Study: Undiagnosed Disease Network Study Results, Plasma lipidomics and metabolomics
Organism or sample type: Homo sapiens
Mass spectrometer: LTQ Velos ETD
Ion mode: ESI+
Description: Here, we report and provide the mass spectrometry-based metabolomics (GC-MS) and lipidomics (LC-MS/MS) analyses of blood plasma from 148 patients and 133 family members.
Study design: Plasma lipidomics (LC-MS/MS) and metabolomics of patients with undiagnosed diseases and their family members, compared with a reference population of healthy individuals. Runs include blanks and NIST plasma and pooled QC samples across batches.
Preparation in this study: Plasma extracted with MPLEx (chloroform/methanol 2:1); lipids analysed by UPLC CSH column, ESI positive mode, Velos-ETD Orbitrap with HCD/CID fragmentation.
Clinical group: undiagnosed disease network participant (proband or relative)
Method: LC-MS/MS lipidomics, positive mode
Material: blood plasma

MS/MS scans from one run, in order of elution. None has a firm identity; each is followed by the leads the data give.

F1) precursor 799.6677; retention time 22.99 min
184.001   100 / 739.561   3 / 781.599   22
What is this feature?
Ion C46H92N2O6P+, likely [M+H-H2O]+ of C46H93N2O7P; structure open. (p = 0.74).
Assigned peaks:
184.001 C3H7NO6P+

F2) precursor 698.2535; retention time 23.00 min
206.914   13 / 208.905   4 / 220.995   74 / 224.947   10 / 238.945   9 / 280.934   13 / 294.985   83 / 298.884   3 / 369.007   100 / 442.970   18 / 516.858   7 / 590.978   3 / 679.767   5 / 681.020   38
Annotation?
Reads as siloxane background ion. This scan alone may not settle the call. (p = 0.93)

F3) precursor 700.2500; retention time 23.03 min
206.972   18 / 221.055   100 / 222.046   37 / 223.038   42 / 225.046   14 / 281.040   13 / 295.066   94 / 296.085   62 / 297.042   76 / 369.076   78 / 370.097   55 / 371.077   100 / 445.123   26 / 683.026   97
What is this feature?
Reads as siloxane background ion. This scan alone may not settle the call. (p = 0.93)

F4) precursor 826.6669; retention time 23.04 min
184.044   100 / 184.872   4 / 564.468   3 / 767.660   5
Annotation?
Tentative composition C48H93NO7P+. (p = 0.59)

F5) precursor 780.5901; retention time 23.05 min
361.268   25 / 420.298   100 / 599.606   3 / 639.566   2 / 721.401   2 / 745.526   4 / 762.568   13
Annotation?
Tentative composition C45H83NO7P+. This scan alone may not settle the call.

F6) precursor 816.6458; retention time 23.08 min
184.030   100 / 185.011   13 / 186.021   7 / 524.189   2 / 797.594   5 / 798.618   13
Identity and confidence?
Composition C46H91NO8P+; not identified further. This scan alone may not settle the call.

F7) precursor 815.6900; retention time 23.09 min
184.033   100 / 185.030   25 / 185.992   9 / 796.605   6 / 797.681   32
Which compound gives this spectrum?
Tentative composition C47H94N2O6P+. What was isolated is the M+2 isotope of that ion.

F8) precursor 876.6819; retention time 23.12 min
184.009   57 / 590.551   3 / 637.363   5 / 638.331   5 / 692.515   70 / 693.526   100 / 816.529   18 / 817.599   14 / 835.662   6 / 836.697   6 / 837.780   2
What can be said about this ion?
Tentative composition C52H95NO7P+. This scan alone may not settle the call.
